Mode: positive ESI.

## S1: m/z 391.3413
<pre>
Mz 93.0543 Int 8 <C3H9O3+>
Mz 95.0859 Int 2
Mz 97.1007 Int 6 <C7H13+>
Mz 101.0595 Int 10 <C5H9O2+>
Mz 111.1169 Int 3
Mz 115.0754 Int 13 <C6H11O2+>
Mz 119.0704 Int 9 <C5H11O3+>
Mz 123.1171 Int 5 <C9H15+>
Mz 131.0704 Int 39 <C6H11O3+>
Mz 133.0859 Int 26
Mz 149.0235 Int 100
Mz 149.0810 Int 41 <C6H13O4+>
Mz 151.1481 Int 3
Mz 167.0020 Int 3
Mz 167.0343 Int 11
Mz 167.0915 Int 22 <C6H15O5+>
Mz 184.8559 Int 2
Mz 195.1234 Int 3
Mz 297.8185 Int 2
Mz 340.0477 Int 2
Mz 355.3474 Int 2
</pre>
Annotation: Likely formula C22H46O5 ([M+H]+, ion C22H47O5+). Retention time: 1579 s.
Possible structures for C22H46O5 [M+H]+ (probability): 0.28 CC(C)CCCC(C)CCCC(C)CCCOCC(O)COCC(O)CO; 0.13 3-(3-hexadecoxy-2-hydroxypropoxy)propane-1,2-diol, CCCCCCCCCCCCCCCCOCC(O)COCC(O)CO; 0.07 CCCCC(CC)COCC(O)COCC(O)COCC(CC)CCCC; 0.52 other

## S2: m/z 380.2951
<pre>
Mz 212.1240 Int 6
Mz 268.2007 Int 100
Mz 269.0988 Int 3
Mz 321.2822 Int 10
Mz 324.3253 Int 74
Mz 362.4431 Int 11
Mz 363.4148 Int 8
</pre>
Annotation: The ion is C26H38NO+. This scan alone may not settle the call. Much of the strong signal is not assigned to this ion. Retention time: 1601 s.

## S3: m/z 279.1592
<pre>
Mz 95.0847 Int 14 <C7H11+ (C9H12O4 lost)>
Mz 109.1017 Int 6 <C8H13+ (C8H10O4 lost)>
Mz 114.0913 Int 7
Mz 122.8375 Int 6
Mz 125.0938 Int 9
Mz 131.9938 Int 7
Mz 139.1120 Int 9 <C9H15O+ (C7H8O3 lost)>
Mz 149.0233 Int 100 <C8H5O3+ (C8H18O lost)>
Mz 151.1492 Int 10
Mz 167.1437 Int 8 <C11H19O+ (C5H4O3 lost)>
Mz 169.9779 Int 7
Mz 201.0455 Int 12
Mz 234.8022 Int 8
Mz 237.1727 Int 7
</pre>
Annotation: Likely formula C16H22O4 ([M+H]+, ion C16H23O4+). Likely class: Benzene and substituted derivatives. Retention time: 1606 s.
Possible structures for C16H22O4 [M+H]+ (probability): 0.13 Dibutyl phthalate, CCCCOC(=O)c1ccccc1C(=O)OCCCC; 0.03 Diisobutyl phthalate, CC(C)COC(=O)c1ccccc1C(=O)OCC(C)C; 0.03 Octyl hydrogen phthalate, CCCCCCCCOC(=O)c1ccccc1C(=O)O; 0.81 other

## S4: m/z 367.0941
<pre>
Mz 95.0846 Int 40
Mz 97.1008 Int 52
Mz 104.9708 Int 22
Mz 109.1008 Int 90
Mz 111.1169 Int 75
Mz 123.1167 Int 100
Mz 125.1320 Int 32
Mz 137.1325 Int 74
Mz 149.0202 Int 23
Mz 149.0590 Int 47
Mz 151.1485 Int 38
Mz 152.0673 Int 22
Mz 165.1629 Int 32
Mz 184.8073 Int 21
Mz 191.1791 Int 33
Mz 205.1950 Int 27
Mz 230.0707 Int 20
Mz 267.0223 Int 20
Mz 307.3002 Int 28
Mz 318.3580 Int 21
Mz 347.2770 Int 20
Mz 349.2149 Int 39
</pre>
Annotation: Small ions: 151.1485 C11H19+, 137.1325 C10H17+, 125.1320 C9H17+, 123.1167 C9H15+, 111.1169 C8H15+, 109.1008 C8H13+, 97.1008 C7H13+. Candidate ion formulas, none certain: C17H20O7P+, score 0.21. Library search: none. Retention time: 1608 s.

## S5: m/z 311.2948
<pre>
Mz 95.0853 Int 5 <C7H11+>
Mz 97.1010 Int 3 <C7H13+>
Mz 107.0850 Int 1 <C8H11+>
Mz 109.1011 Int 5 <C8H13+>
Mz 111.1168 Int 2 <C8H15+>
Mz 121.1017 Int 2 <C9H13+ (C11H26O2 lost)>
Mz 123.1171 Int 4 <C9H15+ (C11H24O2 lost)>
Mz 125.0964 Int 2 <C8H13O+ (C12H26O lost)>
Mz 125.1319 Int 2 <C9H17+ (C11H22O2 lost)>
Mz 128.9536 Int 4
Mz 130.0597 Int 1
Mz 135.0442 Int 5
Mz 135.1171 Int 2 <C10H15+ (C10H24O2 lost)>
Mz 137.1327 Int 2 <C10H17+ (C10H22O2 lost)>
Mz 139.1468 Int 1
Mz 142.9394 Int 1
Mz 143.1072 Int 2 <C8H15O2+ (C12H24 lost)>
Mz 149.1327 Int 5 <C11H17+ (C9H22O2 lost)>
Mz 151.1481 Int 2 <C11H19+ (C9H20O2 lost)>
Mz 161.0962 Int 5
Mz 161.9830 Int 1
Mz 163.1503 Int 1
Mz 165.1630 Int 1 <C12H21+ (C8H18O2 lost)>
Mz 167.1432 Int 3 <C11H19O+ (C9H20O lost)>
Mz 177.0569 Int 1
Mz 191.1787 Int 3
Mz 252.2050 Int 2
Mz 253.8904 Int 8
Mz 275.2738 Int 3 <C20H35+ (2 H2O lost)>
Mz 290.1475 Int 1
Mz 293.2831 Int 7 <C20H37O+ (H2O lost)>
Mz 311.2940 Int 100 <precursor>
</pre>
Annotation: Likely formula C20H38O2 ([M+H]+, ion C20H39O2+). Retention time: 1627 s.

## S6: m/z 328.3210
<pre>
Mz 95.0852 Int 26 <C7H11+>
Mz 97.1008 Int 21 <C7H13+>
Mz 109.1009 Int 17 <C8H13+>
Mz 110.1055 Int 5
Mz 111.1172 Int 15 <C8H15+>
Mz 119.9111 Int 5
Mz 123.1173 Int 12 <C9H15+>
Mz 166.8761 Int 4
Mz 192.1178 Int 5
Mz 196.7792 Int 4
Mz 197.8906 Int 5
Mz 212.0768 Int 4
Mz 226.8848 Int 17
Mz 243.2963 Int 5
Mz 249.7691 Int 5
Mz 254.2841 Int 13 <C17H36N+ (C3H6O2 lost)>
Mz 267.2683 Int 42 <C18H35O+ (C2H7NO lost)>
Mz 268.2691 Int 4
Mz 268.3015 Int 10
Mz 272.2656 Int 8
Mz 300.3159 Int 13
Mz 308.7190 Int 5
Mz 310.3104 Int 55 <C20H40NO+ (H2O lost)>
Mz 311.2945 Int 100 <C20H39O2+ (NH3 lost)>
</pre>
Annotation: [M+H]+ of C20H41NO2; probably NAE 18:0, CCCCCCCCCCCCCCCCCC(=O)NCCO or a near isomer. Likely class: Organonitrogen compounds. Retention time: 1631 s.
Possible structures for C20H41NO2 [M+H]+ (probability): 0.30 NAE 18:0, CCCCCCCCCCCCCCCCCC(=O)NCCO; 0.70 other

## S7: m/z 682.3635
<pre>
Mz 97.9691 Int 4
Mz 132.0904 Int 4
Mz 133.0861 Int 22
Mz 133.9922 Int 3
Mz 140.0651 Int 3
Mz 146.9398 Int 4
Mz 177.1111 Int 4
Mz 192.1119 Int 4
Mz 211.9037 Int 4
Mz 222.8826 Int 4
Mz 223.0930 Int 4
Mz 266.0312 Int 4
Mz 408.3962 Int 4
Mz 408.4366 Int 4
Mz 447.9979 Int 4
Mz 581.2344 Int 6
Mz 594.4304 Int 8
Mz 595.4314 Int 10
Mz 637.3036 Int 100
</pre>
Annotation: Losses from the precursor: C2H7N to 637.3036. Small ions: 133.0861 C6H13O3+. Possible markers: 133.0861 (polyethylene glycol unit). No confident formula. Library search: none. Retention time: 1633 s.

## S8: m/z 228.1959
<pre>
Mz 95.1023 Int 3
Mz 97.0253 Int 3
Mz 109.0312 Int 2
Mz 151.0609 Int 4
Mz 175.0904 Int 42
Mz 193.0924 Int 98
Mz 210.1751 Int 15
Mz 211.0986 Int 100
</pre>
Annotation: The ion is C13H26NO2+. This scan alone may not settle the call. Much of the strong signal is not assigned to this ion. Retention time: 1652 s.

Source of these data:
Species: Homo sapiens
Acquired on: LTQ Orbitrap Velos
Run details: treatment: mock infection (no virus); time: 48 h; method: lipidomics LC-MS/MS, positive mode, HSS T3, LTQ Orbitrap Velos; material: primary lung fibroblasts
Dataset: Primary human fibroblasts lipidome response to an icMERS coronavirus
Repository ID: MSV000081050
